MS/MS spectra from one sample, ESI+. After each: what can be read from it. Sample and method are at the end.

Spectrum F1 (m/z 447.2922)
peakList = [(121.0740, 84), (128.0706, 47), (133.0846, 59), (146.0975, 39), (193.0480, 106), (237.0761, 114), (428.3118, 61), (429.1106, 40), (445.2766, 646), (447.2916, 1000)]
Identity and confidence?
Tentative composition C21H44NaO8+. Another ion of the same compound would help confirm this. tR 187 s.

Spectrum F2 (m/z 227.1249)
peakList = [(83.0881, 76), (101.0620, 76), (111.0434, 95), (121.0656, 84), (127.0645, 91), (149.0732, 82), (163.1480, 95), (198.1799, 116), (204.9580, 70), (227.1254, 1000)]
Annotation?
Tentative composition C10H20NaO4+. This spectrum alone may not be enough to confirm it. tR 187 s.

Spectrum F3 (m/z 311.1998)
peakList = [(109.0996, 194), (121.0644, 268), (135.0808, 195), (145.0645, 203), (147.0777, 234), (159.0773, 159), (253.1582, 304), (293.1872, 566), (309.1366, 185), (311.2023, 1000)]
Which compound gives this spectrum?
Precursor loses H2O to 293.1872. Formula candidates: C21H27O2+ (score 0.92, explains 40%). Under C21H27O2+: peaks explained: 293.1872 C21H25O+, 253.1582 C18H21O+, 145.0645 C10H9O+, 121.0644 C8H9O+, 109.0996 C8H13+. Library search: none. tR 190 s.

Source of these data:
Organism: Homo sapiens
Instrument: maXis
Method: RP C18 LC-MS/MS positive, maXis qTOF
Extract: 90% ethanol
Material: feces (swab extract)
Study: AMG 500 antibiotics 09222016
MassIVE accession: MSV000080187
